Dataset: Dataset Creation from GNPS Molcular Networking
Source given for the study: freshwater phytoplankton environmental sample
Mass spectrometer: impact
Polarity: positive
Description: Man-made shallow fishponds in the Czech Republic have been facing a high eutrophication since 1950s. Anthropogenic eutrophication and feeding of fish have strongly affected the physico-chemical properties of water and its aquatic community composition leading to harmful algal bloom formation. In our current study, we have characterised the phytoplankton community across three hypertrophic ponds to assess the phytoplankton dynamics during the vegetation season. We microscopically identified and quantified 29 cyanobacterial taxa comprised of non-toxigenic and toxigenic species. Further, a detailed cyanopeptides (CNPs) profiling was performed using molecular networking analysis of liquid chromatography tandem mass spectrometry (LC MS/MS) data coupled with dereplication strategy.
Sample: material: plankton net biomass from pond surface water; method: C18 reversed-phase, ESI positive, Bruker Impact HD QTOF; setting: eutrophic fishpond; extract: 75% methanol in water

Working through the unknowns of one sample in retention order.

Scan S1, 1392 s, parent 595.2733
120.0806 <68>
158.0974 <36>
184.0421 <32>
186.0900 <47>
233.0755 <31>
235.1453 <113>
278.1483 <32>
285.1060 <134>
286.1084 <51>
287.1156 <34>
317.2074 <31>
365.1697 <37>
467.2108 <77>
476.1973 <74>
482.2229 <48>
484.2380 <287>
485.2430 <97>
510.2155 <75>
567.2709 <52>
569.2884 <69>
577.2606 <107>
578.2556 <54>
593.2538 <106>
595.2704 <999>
Candidate ion formulas, none certain: C29H43N2O9S+ (83% of fragment height). Small ions: 120.0806 C8H10N+. Possible markers: 120.0806 (phenylalanine immonium).

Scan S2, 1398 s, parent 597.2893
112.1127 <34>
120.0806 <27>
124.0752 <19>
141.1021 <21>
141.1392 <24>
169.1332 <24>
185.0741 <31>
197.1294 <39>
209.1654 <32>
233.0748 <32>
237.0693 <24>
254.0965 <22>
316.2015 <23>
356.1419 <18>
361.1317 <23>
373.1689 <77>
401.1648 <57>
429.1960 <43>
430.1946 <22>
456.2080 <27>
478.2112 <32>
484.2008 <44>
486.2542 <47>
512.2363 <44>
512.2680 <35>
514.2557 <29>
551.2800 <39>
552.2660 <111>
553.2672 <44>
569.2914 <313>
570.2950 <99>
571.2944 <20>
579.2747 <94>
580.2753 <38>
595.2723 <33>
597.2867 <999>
Ion formula probably C30H41N6O5S+. (p = 0.52).
Annotated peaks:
  m/z 597.2867 C30H41N6O5S+ (precursor)
  m/z 579.2747 C30H39N6O4S+ loss of H2O
  m/z 569.2914 C29H41N6O4S+ loss of CO
  m/z 552.2660 C29H38N5O4S+ loss of CH3NO
  m/z 551.2800 C29H39N6O3S+ loss of CH2O2
  m/z 486.2542 C25H36N5O3S+
  m/z 484.2008 C24H30N5O4S+
  m/z 430.1946 C26H28N3OS+
  m/z 429.1960 C22H29N4O3S+
  m/z 361.1317 C17H21N4O3S+
  m/z 316.2015 C18H26N3O2+
  m/z 233.0748 C12H13N2OS+
  m/z 209.1654 C12H21N2O+
  m/z 197.1294 C10H17N2O2+
  m/z 185.0741 C8H13N2OS+
  m/z 169.1332 C9H17N2O+
  m/z 141.1392 C8H17N2+
  m/z 141.1021 C7H13N2O+
  m/z 124.0752 C7H10NO+
  m/z 120.0806 C8H10N+
  m/z 112.1127 C7H14N+

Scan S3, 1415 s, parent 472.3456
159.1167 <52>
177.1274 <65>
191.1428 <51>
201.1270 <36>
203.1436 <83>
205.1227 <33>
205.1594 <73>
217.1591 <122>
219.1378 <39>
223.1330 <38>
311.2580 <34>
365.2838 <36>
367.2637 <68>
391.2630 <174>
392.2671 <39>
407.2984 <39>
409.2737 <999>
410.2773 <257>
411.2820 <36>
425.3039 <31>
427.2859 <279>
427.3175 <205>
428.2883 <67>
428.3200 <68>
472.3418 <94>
Ion formula probably C29H46NO4+. (p = 0.75).
Annotated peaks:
  m/z 472.3418 C29H46NO4+ (precursor)
  m/z 427.2859 C27H39O4+ loss of C2H7N
  m/z 409.2737 C27H37O3+ loss of C2H9NO
  m/z 391.2630 C27H35O2+ loss of C2H11NO2
  m/z 367.2637 C25H35O2+
  m/z 217.1591 C15H21O+
  m/z 205.1594 C14H21O+
  m/z 203.1436 C14H19O+
  m/z 191.1428 C13H19O+
  m/z 177.1274 C12H17O+
  m/z 159.1167 C12H15+

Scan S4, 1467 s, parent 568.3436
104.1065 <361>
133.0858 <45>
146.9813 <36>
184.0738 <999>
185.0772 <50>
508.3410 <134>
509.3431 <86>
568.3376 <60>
Likely the lipid LPC 22:6 (C30H50NO7P, [M+H]+). (p = 0.82).
Annotated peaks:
  m/z 568.3376 C30H51NO7P+ (precursor)
  m/z 184.0738 C5H15NO4P+
  m/z 104.1065 C5H14NO+

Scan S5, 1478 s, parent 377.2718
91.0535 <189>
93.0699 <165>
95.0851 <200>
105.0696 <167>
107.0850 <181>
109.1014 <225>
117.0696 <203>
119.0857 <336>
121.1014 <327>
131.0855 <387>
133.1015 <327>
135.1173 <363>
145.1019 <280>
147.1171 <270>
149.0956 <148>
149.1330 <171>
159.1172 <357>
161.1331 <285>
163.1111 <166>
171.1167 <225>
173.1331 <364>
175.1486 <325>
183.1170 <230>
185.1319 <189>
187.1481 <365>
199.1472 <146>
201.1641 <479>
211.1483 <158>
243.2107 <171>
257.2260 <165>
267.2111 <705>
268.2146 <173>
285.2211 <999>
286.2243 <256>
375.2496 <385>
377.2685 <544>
Likely the lipid MG 20:5 (C23H36O4, [M+H]+). (p = 0.80).
Annotated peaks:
  m/z 377.2685 C23H37O4+ (precursor)
  m/z 285.2211 C20H29O+ loss of C3H8O3
  m/z 267.2111 C20H27+
  m/z 257.2260 C19H29+
  m/z 243.2107 C18H27+
  m/z 201.1641 C15H21+
  m/z 199.1472 C15H19+
  m/z 187.1481 C14H19+
  m/z 185.1319 C14H17+
  m/z 183.1170 C14H15+
  m/z 175.1486 C13H19+
  m/z 173.1331 C13H17+
  m/z 171.1167 C13H15+
  m/z 163.1111 C11H15O+
  m/z 161.1331 C12H17+
  m/z 159.1172 C12H15+
  m/z 149.1330 C11H17+
  m/z 149.0956 C10H13O+
  m/z 147.1171 C11H15+
  m/z 145.1019 C11H13+
  m/z 135.1173 C10H15+
  m/z 133.1015 C10H13+
  m/z 131.0855 C10H11+
  m/z 121.1014 C9H13+
  m/z 119.0857 C9H11+
  m/z 117.0696 C9H9+
  m/z 109.1014 C8H13+
  m/z 107.0850 C8H11+
  m/z 105.0696 C8H9+
  m/z 95.0851 C7H11+
  m/z 93.0699 C7H9+
  m/z 91.0535 C7H7+

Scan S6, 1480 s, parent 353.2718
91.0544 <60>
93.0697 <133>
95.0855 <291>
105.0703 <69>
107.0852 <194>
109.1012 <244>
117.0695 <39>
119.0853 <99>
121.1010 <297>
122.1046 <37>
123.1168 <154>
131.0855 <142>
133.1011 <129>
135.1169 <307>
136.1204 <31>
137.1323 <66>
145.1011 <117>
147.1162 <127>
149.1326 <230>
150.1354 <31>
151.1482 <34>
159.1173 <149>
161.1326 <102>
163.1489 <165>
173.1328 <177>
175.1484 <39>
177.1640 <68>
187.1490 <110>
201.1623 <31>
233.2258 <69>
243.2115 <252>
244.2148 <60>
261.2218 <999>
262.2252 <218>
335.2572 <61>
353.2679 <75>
Tentatively the lipid MG 18:3 (C21H36O4, [M+H]+). (p = 0.55).
Annotated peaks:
  m/z 353.2679 C21H37O4+ (precursor)
  m/z 335.2572 C21H35O3+ loss of H2O
  m/z 261.2218 C18H29O+ loss of C3H8O3
  m/z 243.2115 C18H27+
  m/z 233.2258 C17H29+
  m/z 187.1490 C14H19+
  m/z 177.1640 C13H21+
  m/z 173.1328 C13H17+
  m/z 163.1489 C12H19+
  m/z 161.1326 C12H17+
  m/z 159.1173 C12H15+
  m/z 149.1326 C11H17+
  m/z 147.1162 C11H15+
  m/z 145.1011 C11H13+
  m/z 137.1323 C10H17+
  m/z 135.1169 C10H15+
  m/z 133.1011 C10H13+
  m/z 131.0855 C10H11+
  m/z 123.1168 C9H15+
  m/z 121.1010 C9H13+
  m/z 119.0853 C9H11+
  m/z 109.1012 C8H13+
  m/z 107.0852 C8H11+
  m/z 105.0703 C8H9+
  m/z 95.0855 C7H11+
  m/z 93.0697 C7H9+
  m/z 91.0544 C7H7+

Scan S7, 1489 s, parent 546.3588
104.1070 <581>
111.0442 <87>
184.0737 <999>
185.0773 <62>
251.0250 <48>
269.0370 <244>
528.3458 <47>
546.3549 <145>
Likely the lipid LPC 20:3 (C28H52NO7P, [M+H]+). (p = 0.70).
Annotated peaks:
  m/z 546.3549 C28H53NO7P+ (precursor)
  m/z 528.3458 C28H51NO6P+ loss of H2O
  m/z 184.0737 C5H15NO4P+
  m/z 111.0442 C6H7O2+
  m/z 104.1070 C5H14NO+

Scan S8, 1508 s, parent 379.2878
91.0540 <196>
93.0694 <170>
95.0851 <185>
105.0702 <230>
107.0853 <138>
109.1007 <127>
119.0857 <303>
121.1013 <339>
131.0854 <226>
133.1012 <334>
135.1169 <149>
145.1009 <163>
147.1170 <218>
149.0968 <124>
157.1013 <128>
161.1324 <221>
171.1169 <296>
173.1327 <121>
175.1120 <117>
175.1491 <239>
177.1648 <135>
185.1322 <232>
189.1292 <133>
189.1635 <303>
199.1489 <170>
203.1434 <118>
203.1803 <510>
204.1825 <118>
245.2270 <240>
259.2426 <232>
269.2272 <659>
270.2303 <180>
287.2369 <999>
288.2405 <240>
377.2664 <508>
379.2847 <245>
Ion C23H39O4+, likely [M+H]+ of C23H38O4; structure open. Likely class: Glycerolipids. (p = 0.99).
Annotated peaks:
  m/z 379.2847 C23H39O4+ (precursor)
  m/z 287.2369 C20H31O+ loss of C3H8O3
  m/z 269.2272 C20H29+
  m/z 259.2426 C19H31+
  m/z 245.2270 C18H29+
  m/z 203.1803 C15H23+
  m/z 203.1434 C14H19O+
  m/z 199.1489 C15H19+
  m/z 189.1635 C14H21+
  m/z 185.1322 C14H17+
  m/z 177.1648 C13H21+
  m/z 175.1491 C13H19+
  m/z 175.1120 C12H15O+
  m/z 173.1327 C13H17+
  m/z 171.1169 C13H15+
  m/z 161.1324 C12H17+
  m/z 157.1013 C12H13+
  m/z 149.0968 C10H13O+
  m/z 147.1170 C11H15+
  m/z 145.1009 C11H13+
  m/z 135.1169 C10H15+
  m/z 133.1012 C10H13+
  m/z 131.0854 C10H11+
  m/z 121.1013 C9H13+
  m/z 119.0857 C9H11+
  m/z 109.1007 C8H13+
  m/z 107.0853 C8H11+
  m/z 105.0702 C8H9+
  m/z 95.0851 C7H11+
  m/z 93.0694 C7H9+
  m/z 91.0540 C7H7+
